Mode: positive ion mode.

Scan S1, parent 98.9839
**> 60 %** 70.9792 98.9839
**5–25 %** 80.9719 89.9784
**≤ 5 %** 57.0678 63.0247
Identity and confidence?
Reads as inorganic or metal-containing ion. A better scan would help confirm this. Elutes at 418 s.

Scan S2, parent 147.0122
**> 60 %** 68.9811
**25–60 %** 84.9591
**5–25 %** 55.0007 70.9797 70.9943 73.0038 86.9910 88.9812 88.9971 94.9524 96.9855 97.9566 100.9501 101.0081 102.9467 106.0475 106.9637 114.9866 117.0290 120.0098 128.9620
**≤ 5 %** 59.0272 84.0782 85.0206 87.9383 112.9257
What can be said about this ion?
Reads as inorganic or metal-containing ion. Elutes at 411 s.

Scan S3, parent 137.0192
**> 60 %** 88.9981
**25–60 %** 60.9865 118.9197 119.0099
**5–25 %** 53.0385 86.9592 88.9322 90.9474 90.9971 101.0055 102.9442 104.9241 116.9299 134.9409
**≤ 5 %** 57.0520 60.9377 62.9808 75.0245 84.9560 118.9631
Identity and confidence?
Reads as inorganic or metal-containing ion. Elutes at 405 s.

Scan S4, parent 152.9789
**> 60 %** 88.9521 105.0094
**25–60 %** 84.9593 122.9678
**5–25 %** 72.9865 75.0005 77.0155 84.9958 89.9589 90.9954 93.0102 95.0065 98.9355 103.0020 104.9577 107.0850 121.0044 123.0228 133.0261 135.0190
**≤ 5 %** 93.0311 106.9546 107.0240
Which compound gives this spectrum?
Reads as inorganic or metal-containing ion. A better scan would help confirm this. Elutes at 408 s.

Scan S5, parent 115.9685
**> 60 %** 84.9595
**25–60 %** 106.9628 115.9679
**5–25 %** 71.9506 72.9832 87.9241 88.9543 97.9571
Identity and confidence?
Reads as inorganic or metal-containing ion. Elutes at 391 s.

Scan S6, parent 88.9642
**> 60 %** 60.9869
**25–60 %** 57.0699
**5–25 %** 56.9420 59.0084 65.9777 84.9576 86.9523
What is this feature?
Reads as inorganic or metal-containing ion. Elutes at 419 s.

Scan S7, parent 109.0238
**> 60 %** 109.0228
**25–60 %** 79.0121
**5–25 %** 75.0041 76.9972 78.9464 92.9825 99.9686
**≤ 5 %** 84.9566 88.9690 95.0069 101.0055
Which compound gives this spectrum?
Precursor loses CH2O to 79.0121, CH4O to 76.9972. Elutes at 380 s.

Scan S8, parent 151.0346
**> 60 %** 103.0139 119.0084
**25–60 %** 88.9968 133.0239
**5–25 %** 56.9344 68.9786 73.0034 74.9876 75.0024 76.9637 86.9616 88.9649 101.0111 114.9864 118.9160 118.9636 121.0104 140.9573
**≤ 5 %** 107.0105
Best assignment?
Precursor loses H2O to 133.0239, CH4O to 119.0084. Candidate ion formulas, none certain: C3H7N2O5+ (score 0.46, explains 48%). Elutes at 387 s.

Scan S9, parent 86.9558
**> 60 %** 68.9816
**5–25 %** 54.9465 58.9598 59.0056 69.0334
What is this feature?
Reads as inorganic or metal-containing ion. Elutes at 397 s.

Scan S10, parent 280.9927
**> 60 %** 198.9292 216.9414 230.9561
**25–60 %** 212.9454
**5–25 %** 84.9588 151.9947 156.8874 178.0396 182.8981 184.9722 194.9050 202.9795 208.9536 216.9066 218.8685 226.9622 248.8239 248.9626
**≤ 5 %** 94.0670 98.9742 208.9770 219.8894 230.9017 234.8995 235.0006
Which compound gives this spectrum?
Reads as inorganic or metal-containing ion. Elutes at 408 s.

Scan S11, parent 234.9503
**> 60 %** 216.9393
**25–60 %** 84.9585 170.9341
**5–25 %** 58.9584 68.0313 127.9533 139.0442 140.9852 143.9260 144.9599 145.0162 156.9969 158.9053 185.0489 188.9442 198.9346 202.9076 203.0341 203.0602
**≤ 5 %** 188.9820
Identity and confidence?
Precursor loses H2O to 216.9393, CH2O2 to 188.9442, CH2O2 + H2O to 170.9341. Elutes at 399 s.

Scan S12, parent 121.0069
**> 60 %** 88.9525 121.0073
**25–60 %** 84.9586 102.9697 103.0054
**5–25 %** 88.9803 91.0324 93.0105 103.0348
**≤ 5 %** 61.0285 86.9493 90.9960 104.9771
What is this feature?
Reads as inorganic or metal-containing ion. Elutes at 382 s.

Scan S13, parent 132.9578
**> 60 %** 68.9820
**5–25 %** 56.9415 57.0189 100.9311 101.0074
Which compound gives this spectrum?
Reads as inorganic or metal-containing ion. Elutes at 407 s.

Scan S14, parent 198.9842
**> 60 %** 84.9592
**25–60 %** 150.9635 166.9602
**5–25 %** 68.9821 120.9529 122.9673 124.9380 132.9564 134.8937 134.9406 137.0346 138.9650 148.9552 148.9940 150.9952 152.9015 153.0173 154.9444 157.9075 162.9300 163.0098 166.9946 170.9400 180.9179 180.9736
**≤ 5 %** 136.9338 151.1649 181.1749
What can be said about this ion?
Reads as inorganic or metal-containing ion. Elutes at 382 s.

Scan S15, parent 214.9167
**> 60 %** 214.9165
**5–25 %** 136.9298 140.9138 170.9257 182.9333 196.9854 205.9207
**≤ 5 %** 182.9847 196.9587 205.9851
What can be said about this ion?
Reads as inorganic or metal-containing ion. Elutes at 408 s.

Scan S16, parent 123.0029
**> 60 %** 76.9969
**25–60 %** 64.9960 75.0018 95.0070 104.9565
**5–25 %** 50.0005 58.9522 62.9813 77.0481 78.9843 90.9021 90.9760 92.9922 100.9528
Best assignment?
Precursor loses CO to 95.0070, CH2O to 92.9922, CH4O to 90.9760, CH2O2 to 76.9969. Elutes at 414 s.

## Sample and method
Mass spectrometer: 6545 Q-TOF LC/MS
Study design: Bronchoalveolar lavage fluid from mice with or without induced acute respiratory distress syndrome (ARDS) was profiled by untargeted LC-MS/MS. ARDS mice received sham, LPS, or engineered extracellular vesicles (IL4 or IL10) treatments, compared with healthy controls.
Run type: blank
Dataset: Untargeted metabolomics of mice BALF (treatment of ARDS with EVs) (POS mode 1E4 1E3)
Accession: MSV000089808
